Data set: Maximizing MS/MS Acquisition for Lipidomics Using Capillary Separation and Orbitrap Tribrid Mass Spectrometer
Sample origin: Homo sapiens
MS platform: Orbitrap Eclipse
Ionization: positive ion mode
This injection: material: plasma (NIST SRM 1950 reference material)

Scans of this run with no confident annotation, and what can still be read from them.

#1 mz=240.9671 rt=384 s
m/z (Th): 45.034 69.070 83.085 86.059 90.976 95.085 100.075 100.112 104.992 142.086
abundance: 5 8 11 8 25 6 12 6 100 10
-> Probably not a sample metabolite as such: salt cluster ion, C4H3O4F3Na3+.

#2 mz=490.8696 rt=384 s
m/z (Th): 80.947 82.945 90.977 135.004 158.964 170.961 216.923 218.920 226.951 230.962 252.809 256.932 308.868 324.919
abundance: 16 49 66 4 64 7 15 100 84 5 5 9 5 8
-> Likely inorganic or metal-containing ion.

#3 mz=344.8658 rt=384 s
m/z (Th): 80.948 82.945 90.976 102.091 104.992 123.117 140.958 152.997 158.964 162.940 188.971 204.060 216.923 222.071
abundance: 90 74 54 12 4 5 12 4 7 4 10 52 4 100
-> Likely inorganic or metal-containing ion.

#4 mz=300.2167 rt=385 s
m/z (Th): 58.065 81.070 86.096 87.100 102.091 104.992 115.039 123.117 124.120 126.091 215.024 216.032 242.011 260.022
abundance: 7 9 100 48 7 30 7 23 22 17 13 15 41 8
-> Composition C16H30NO4+; not identified further. This scan alone may not settle the call. Some main peaks are unassigned, so the spectrum may be mixed.

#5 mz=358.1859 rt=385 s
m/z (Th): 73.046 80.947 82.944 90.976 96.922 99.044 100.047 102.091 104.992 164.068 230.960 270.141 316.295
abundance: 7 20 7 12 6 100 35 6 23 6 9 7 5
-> Ion C17H28NO7+, likely [M+NH4]+ of C17H24O7; structure open.
Peak formulas, by exact mass: m/z 99.044 C5H7O2+

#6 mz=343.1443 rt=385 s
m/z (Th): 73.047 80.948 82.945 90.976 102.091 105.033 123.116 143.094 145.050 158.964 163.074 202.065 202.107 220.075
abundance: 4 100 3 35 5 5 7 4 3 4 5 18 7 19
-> By mass alone: 123.116 C9H15+, 102.091 C5H12NO+.

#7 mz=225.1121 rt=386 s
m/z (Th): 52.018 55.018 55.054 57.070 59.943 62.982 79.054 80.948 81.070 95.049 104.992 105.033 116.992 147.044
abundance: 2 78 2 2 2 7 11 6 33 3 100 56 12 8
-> Ion C12H17O4+, likely [M+H]+ of C12H16O4; structure open.
Peak formulas, by exact mass: m/z 147.044 C9H7O2+ (loss of C3H10O2); m/z 105.033 C7H5O+; m/z 81.070 C6H9+; m/z 79.054 C6H7+; m/z 55.018 C3H3O+

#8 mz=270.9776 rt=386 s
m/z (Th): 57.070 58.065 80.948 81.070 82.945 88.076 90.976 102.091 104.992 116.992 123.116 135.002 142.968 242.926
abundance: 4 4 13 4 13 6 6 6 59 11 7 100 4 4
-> No annotation.
